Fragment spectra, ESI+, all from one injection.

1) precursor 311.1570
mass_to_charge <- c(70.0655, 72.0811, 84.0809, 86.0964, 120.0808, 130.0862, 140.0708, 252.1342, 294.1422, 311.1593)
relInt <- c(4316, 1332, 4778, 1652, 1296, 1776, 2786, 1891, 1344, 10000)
ion <- c("C4H8N+", "C4H10N+", "C5H10N+", "C5H12N+", "C8H10N+ (C7H13NO5 lost)", "C6H12NO2+ (C9H11NO3 lost)", "C7H10NO2+ (C8H13NO3 lost)", "C14H20O4+•", NA, "C15H23N2O5+ (precursor)")
Result: Ion formula probably C15H23N2O5+. Estimated probability 0.74. Retention time: 0.8 min.

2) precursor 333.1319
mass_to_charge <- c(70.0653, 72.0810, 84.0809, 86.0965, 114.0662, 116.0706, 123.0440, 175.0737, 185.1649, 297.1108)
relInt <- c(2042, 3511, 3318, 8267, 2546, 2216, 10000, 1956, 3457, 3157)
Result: Precursor loses 2 H2O to 297.1108. Fragments with one fitting formula: 116.0706 C5H10NO2+, 86.0965 C5H12N+, 84.0809 C5H10N+, 72.0810 C4H10N+, 70.0653 C4H8N+. Formula: undetermined. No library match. Retention time: 0.8 min.

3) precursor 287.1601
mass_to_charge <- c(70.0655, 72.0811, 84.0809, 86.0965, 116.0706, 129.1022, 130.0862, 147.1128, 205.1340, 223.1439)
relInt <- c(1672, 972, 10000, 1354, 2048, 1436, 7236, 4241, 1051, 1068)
ion <- c("C4H8N+", "C4H10N+", "C5H10N+", "C5H12N+", "C5H10NO2+ (C8H13NO3 lost)", "C6H13N2O+ (C7H10O4 lost)", "C6H12NO2+ (C7H11NO3 lost)", "C6H15N2O2+ (C7H8O3 lost)", "C12H17N2O+ (CH6O4 lost)", "C12H19N2O2+ (CH2O2 + H2O lost)")
Result: C13H23N2O5+; most likely C13H22N2O5 as [M+H]+. No structure assigned. Likely class: Carboxylic acids and derivatives. Estimated probability 0.74. Retention time: 0.9 min.

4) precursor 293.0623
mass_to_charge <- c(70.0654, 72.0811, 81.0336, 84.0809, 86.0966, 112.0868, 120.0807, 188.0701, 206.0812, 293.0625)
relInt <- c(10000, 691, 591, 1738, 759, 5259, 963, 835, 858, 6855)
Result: Fragments with one fitting formula: 86.0966 C5H12N+, 84.0809 C5H10N+, 72.0811 C4H10N+, 70.0654 C4H8N+. Formula: undetermined. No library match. Retention time: 0.9 min.

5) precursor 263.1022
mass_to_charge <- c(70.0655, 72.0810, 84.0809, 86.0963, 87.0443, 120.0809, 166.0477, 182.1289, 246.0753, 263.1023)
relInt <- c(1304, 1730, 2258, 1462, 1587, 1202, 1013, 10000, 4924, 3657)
ion <- c("C4H8N+ (C9H7NO4 lost)", "C4H10N+ (C9H5NO4 lost)", "C5H10N+ (C8H5NO4 lost)", NA, "C4H7O2+ (C9H8N2O2 lost)", "C8H10N+ (C5H5NO4 lost)", NA, NA, "C13H12NO4+ (NH3 lost)", "C13H15N2O4+ (precursor)")
Result: Ion formula C13H15N2O4+; adduct and structure open. Another ion of the same compound would help confirm this. Estimated probability 0.91. Retention time: 0.9 min.

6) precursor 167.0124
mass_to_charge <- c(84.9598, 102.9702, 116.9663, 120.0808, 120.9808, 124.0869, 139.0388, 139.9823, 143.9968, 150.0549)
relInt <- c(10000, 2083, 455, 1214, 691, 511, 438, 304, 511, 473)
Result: Likely calcium adduct ion: CaC5H7N2O2+. Estimated probability 0.86. Retention time: 0.9 min.

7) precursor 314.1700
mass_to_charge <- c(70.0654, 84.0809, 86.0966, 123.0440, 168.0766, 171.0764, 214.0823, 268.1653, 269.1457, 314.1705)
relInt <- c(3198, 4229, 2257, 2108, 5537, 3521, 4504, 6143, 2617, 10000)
ion <- c("C4H8N+", "C5H10N+", "C5H12N+", "C7H7O2+ (C7H17N3O3 lost)", "C7H10N3O2+ (C7H14O3 lost)", "C7H11N2O3+ (C7H13NO2 lost)", "C8H12N3O4+ (C6H12O lost)", "C13H22N3O3+ (CH2O2 lost)", NA, "C14H24N3O5+ (precursor)")
Result: C14H24N3O5+; most likely C14H23N3O5 as [M+H]+. No structure assigned. A better scan would help confirm this. Estimated probability 0.70. Retention time: 0.9 min.

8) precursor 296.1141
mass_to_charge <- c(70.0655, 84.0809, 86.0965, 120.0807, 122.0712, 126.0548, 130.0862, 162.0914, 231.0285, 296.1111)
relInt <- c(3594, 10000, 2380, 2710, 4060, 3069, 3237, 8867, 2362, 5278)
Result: Fragments with one fitting formula: 120.0807 C8H10N+, 86.0965 C5H12N+, 84.0809 C5H10N+, 70.0655 C4H8N+. Formula: undetermined. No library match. Retention time: 0.9 min.

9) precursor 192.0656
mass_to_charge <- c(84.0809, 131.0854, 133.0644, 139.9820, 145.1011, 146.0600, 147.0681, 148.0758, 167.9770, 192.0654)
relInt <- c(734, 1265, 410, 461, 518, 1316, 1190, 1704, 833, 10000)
ion <- c(NA, NA, "C9H9O+ (CHNO2 lost)", NA, NA, "C9H8NO+ (CH2O2 lost)", "C9H9NO+•", "C9H10NO+ (CO2 lost)", NA, "C10H10NO3+ (precursor)")
Result: C10H10NO3+; most likely C10H9NO3 as [M+H]+. No structure assigned. Estimated probability 0.85. Retention time: 0.9 min.
Possible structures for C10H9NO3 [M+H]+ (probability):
  5-hydroxyindole-3-acetic acid, O=C(O)Cc1c[nH]c2ccc(O)cc12 (11%)
  something else (89%)

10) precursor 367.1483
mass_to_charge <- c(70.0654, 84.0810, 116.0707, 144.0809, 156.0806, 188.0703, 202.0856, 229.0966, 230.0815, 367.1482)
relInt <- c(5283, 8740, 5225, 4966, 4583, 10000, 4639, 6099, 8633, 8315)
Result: Tentative formulas, best first: C17H23N2O7+ (95% of fragment height). Under C17H23N2O7+: fragments: 230.0815 C13H12NO3+, 229.0966 C13H13N2O2+, 202.0856 C12H12NO2+, 188.0703 C11H10NO2+, 156.0806 C11H10N+, 144.0809 C10H10N+, 116.0707 C5H10NO2+, 84.0810 C5H10N+, 70.0654 C4H8N+. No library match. Retention time: 0.9 min.

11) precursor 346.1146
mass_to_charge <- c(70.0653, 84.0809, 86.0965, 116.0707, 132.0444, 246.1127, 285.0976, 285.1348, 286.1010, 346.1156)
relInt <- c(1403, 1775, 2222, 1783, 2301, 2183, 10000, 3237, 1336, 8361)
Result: Fragments with one fitting formula: 116.0707 C5H10NO2+, 86.0965 C5H12N+, 84.0809 C5H10N+, 70.0653 C4H8N+. Formula: undetermined. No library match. Retention time: 0.9 min.

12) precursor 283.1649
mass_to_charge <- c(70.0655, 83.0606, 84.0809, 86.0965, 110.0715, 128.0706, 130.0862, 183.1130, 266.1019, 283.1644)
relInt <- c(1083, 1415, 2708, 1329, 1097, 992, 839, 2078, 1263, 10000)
ion <- c("C4H8N+", "C4H7N2+", "C5H10N+ (C9H13NO4 lost)", "C5H12N+ (C9H11NO4 lost)", NA, "C6H10NO2+ (C8H13NO2 lost)", "C6H12NO2+ (C8H11NO2 lost)", "C9H15N2O2+ (C5H8O2 lost)", NA, "C14H23N2O4+ (precursor)")
Result: Ion formula probably C14H23N2O4+. A better scan would help confirm this. Estimated probability 0.87. Retention time: 0.9 min.

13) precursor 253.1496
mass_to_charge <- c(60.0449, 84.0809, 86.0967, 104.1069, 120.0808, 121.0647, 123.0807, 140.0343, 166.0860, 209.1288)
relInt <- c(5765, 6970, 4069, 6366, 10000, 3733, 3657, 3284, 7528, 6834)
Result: Fragments with one fitting formula: 120.0808 C8H10N+, 86.0967 C5H12N+, 84.0809 C5H10N+, 60.0449 C2H6NO+. Formula: undetermined. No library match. Retention time: 0.9 min.

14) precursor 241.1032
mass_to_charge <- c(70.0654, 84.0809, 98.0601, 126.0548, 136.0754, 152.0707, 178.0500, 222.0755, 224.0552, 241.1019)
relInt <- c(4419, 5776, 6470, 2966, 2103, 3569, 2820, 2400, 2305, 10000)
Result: Formula: undetermined. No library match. Retention time: 0.9 min.

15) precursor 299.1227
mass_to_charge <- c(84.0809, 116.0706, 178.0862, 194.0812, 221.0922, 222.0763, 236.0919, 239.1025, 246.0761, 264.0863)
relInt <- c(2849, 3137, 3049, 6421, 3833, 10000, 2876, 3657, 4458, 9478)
ion <- c("C5H10N+", "C5H10NO2+ (C8H9NO4 lost)", "C10H12NO2+ (C3H7NO4 lost)", "C10H12NO3+ (C3H7NO3 lost)", "C11H13N2O3+ (C2H6O3 lost)", "C11H12NO4+ (C2H7NO2 lost)", "C12H14NO4+ (CH5NO2 lost)", "C11H15N2O4+ (C2H4O2 lost)", "C13H12NO4+ (2 H2O + NH3 lost)", "C13H14NO5+ (H2O + NH3 lost)")
Result: Ion formula probably C13H19N2O6+. Estimated probability 0.74. Retention time: 0.9 min.
Possible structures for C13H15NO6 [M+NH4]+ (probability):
  O=C(O)CCc1cc(O)c2n(c1=O)C(C(=O)O)CCC2 (16%)
  something else (84%)

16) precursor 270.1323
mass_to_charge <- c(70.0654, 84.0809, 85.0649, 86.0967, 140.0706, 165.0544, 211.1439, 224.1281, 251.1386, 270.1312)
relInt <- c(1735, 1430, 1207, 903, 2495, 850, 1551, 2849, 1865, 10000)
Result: Precursor loses CH2O2 to 224.1281. Fragments with one fitting formula: 86.0967 C5H12N+, 84.0809 C5H10N+, 70.0654 C4H8N+. Formula: undetermined. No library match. Retention time: 1.0 min.

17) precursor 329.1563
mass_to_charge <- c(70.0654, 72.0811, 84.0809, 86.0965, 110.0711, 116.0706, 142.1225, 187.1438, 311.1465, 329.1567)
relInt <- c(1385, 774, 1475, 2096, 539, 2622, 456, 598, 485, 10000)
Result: Precursor loses H2O to 311.1465. Fragments with one fitting formula: 116.0706 C5H10NO2+, 86.0965 C5H12N+, 84.0809 C5H10N+, 72.0811 C4H10N+, 70.0654 C4H8N+. Formula: undetermined. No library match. Retention time: 1.0 min.

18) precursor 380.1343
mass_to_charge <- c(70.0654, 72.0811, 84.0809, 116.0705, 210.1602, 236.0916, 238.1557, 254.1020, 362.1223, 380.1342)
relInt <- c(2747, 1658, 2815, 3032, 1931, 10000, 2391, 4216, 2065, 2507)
ion <- c("C4H8N+", "C4H10N+", "C5H10N+", "C5H10NO2+", NA, "C12H14NO4+ (C6H8O4 lost)", NA, "C12H16NO5+ (C6H6O3 lost)", "C18H20NO7+ (H2O lost)", "C18H22NO8+ (precursor)")
Result: Ion formula probably C18H22NO8+. A better scan would help confirm this. Estimated probability 0.66. Retention time: 1.0 min.

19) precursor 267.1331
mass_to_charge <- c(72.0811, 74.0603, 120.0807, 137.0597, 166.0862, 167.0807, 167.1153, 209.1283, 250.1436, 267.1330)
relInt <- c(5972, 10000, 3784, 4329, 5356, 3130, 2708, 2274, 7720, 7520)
ion <- c("C4H10N+ (C9H9NO4 lost)", "C3H8NO+ (C10H11NO3 lost)", "C8H10N+ (C5H9NO4 lost)", "C8H9O2+ (C5H10N2O2 lost)", "C9H12NO2+ (C4H7NO2 lost)", "C8H11N2O2+ (C5H8O2 lost)", NA, "C11H17N2O2+ (C2H2O2 lost)", NA, "C13H19N2O4+ (precursor)")
Result: Tentatively H-Thr-Phe-OH, CC(O)C(N)C(=O)NC(Cc1ccccc1)C(=O)O or a related isomer (C13H18N2O4, [M+H]+). Estimated probability 0.58. Retention time: 1.0 min.
Possible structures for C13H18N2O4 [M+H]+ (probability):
  H-Thr-Phe-OH, CC(O)C(N)C(=O)NC(Cc1ccccc1)C(=O)O (58%)
  something else (42%)

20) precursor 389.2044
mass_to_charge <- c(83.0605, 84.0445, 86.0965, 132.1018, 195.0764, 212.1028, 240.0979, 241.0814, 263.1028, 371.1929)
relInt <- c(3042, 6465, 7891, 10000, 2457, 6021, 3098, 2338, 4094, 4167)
ion <- c("C4H7N2+", "C4H6NO+", "C5H12N+", "C6H14NO2+", "C9H11N2O3+ (C7H18N2O4 lost)", "C9H14N3O3+ (C7H15NO4 lost)", "C10H14N3O4+ (C6H15NO3 lost)", "C10H13N2O5+ (C6H16N2O2 lost)", "C13H15N2O4+ (C3H14N2O3 lost)", "C16H27N4O6+ (H2O lost)")
Result: C16H29N4O7+; most likely C16H28N4O7 as [M+H]+. No structure assigned. A better scan would help confirm this. Estimated probability 0.84. Retention time: 1.0 min.

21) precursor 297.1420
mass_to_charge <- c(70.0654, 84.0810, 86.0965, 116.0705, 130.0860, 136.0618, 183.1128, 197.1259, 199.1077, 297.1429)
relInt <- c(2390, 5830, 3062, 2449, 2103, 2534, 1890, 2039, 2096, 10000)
ion <- c("C4H8N+", "C5H10N+", "C5H12N+", "C5H10NO2+ (C9H11NO3 lost)", "C6H12NO2+ (C8H9NO3 lost)", NA, "C9H15N2O2+ (C5H6O3 lost)", NA, "C9H15N2O3+ (C5H6O2 lost)", "C14H21N2O5+ (precursor)")
Result: C14H21N2O5+; most likely C14H20N2O5 as [M+H]+. No structure assigned. A better scan would help confirm this. Estimated probability 0.85. Retention time: 1.0 min.
Possible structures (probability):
  CC(=O)NC(CCCCn1cc(O)c(=O)cc1C)C(=O)O as [M+H]+ (in silico) (5%)
  CC(=O)NC(CCCCn1ccc(=O)c(O)c1C)C(=O)O as [M+H]+ (in silico) (3%)
  CC(=O)NC(CCCC[n+]1cc(O)cc(CO)c1)C(=O)O as [M]+ (3%)
  something else (89%)

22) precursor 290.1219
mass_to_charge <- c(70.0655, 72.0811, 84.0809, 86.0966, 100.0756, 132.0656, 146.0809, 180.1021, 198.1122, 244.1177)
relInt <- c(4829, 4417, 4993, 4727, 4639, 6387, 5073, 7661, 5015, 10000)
ion <- c("C4H8N+", "C4H10N+", "C5H10N+", "C5H12N+", "C5H10NO+ (C7H10O6 lost)", "C5H10NO3+ (C7H10O4 lost)", "C6H12NO3+ (C6H8O4 lost)", "C10H14NO2+ (C2H6O5 lost)", "C10H16NO3+ (C2H4O4 lost)", "C11H18NO5+ (CH2O2 lost)")
Result: C12H20NO7+; most likely C12H19NO7 as [M+H]+. No structure assigned. A better scan would help confirm this. Estimated probability 0.72. Retention time: 1.0 min.

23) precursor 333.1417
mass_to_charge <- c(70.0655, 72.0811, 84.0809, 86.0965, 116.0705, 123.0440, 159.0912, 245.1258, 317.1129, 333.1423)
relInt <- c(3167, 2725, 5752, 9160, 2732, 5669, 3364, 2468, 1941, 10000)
ion <- c("C4H8N+", "C4H10N+", "C5H10N+", "C5H12N+", "C5H10NO2+", "C7H7O2+", "C10H11N2+ (C5H11NaO5 lost)", "C12H18N2NaO2+ (C3H4O3 lost)", NA, "C15H22N2NaO5+ (precursor)")
Result: Ion formula probably C15H22N2NaO5+. Another ion of the same compound would help confirm this. Estimated probability 0.67. Retention time: 1.0 min.

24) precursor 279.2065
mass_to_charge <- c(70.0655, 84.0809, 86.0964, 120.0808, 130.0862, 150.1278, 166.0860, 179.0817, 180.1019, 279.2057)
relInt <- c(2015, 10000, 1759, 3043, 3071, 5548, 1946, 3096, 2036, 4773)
ion <- c("C4H8N+", "C5H10N+ (C11H17NO2 lost)", "C5H12N+ (C11H15NO2 lost)", "C8H10N+ (C8H17NO2 lost)", "C6H12NO2+ (C10H15N lost)", "C10H16N+ (C6H11NO2 lost)", "C9H12NO2+ (C7H15N lost)", "C9H11N2O2+ (C7H16 lost)", "C10H14NO2+ (C6H13N lost)", "C16H27N2O2+ (precursor)")
Result: Ion formula probably C16H27N2O2+. Estimated probability 0.54. Retention time: 1.0 min.

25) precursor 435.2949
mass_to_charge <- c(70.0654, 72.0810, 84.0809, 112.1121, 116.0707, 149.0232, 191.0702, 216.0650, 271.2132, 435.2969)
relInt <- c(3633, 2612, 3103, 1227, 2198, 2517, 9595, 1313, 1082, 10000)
ion <- c("C4H8N+", "C4H10N+", "C5H10N+", "C7H14N+", "C5H10NO2+", "C8H5O3+", "C11H11O3+", "C12H10NO3+", "C13H27N4O2+ (C10H12O2 lost)", "C23H39N4O4+ (precursor)")
Result: Ion formula probably C23H39N4O4+. A better scan would help confirm this. Estimated probability 0.72. Retention time: 1.0 min.

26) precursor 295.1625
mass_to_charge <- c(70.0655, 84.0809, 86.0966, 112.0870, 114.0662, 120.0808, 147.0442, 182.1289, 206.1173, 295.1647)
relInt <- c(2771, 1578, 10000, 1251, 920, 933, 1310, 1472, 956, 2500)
ion <- c("C4H8N+", "C5H10N+", "C5H12N+", NA, NA, "C8H10N+ (C7H13NO4 lost)", "C9H7O2+ (C6H16N2O2 lost)", NA, "C12H16NO2+ (C3H7NO2 lost)", "C15H23N2O4+ (precursor)")
Result: Tentatively H-Leu-Tyr-OH, CC(C)CC(N)C(=O)NC(Cc1ccc(O)cc1)C(=O)O or a related isomer (C15H22N2O4, [M+H]+). Likely class: Carboxylic acids and derivatives. Estimated probability 0.66. Retention time: 1.0 min.
Possible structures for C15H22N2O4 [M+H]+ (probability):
  Ile-Tyr, CCC(C)C(N)C(=O)NC(Cc1ccc(O)cc1)C(=O)O (7%)
  H-Leu-Tyr-OH, CC(C)CC(N)C(=O)NC(Cc1ccc(O)cc1)C(=O)O (5%)
  something else (88%)

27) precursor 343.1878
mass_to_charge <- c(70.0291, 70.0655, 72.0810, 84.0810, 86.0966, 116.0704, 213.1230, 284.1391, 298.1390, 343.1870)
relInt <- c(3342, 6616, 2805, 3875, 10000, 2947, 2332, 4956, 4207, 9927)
ion <- c("C3H4NO+", "C4H8N+", "C4H10N+", "C5H10N+", "C5H12N+", "C5H10NO2+", "C8H15N5O2+•", "C16H18N3O2+ (CH5N3 lost)", NA, "C17H23N6O2+ (precursor)")
Result: C17H23N6O2+; most likely C17H22N6O2 as [M+H]+. No structure assigned. A better scan would help confirm this. Estimated probability 0.86. Retention time: 1.0 min.
Possible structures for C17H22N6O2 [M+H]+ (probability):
  NC(N)=NCCCC1NC(=O)C(Cc2c[nH]c3ccccc23)NC1=O (40%)
  something else (60%)

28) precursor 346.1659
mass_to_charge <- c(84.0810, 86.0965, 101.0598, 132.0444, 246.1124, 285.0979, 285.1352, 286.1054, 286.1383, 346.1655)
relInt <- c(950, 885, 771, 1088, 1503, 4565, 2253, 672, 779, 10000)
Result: Fragments with one fitting formula: 86.0965 C5H12N+, 84.0810 C5H10N+. Tentative formulas, best first: C19H24NO5+ (87% of fragment height). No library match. Retention time: 1.1 min.

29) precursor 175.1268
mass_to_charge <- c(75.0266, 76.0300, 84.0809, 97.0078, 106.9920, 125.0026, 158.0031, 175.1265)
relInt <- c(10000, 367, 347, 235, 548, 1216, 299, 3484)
ion <- c("C3H7S+ (C5H12N2 lost)", NA, NA, NA, NA, NA, NA, "C8H19N2S+ (precursor)")
Result: C8H19N2S+; most likely C8H18N2S as [M+H]+. No structure assigned. Estimated probability 0.73. Retention time: 1.1 min.
Possible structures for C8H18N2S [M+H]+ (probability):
  N-(2-methylsulfanylethyl)piperidin-4-amine, CSCCNC1CCNCC1 (39%)
  something else (61%)

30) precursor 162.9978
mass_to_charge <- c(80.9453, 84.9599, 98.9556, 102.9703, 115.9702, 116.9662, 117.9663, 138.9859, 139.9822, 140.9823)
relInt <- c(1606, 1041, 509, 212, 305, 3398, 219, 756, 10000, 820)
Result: Reads as inorganic or metal-containing ion. Estimated probability 0.80. Retention time: 1.1 min.

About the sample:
Species: Mus musculus
Instrument: Q Exactive
Study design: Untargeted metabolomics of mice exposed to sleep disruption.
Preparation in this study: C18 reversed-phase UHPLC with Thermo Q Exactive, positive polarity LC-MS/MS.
Treatment: sleep disruption (group not specified)
Method: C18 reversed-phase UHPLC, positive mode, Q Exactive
Strain: C57BL/6N
Title: ONR MouseStudy
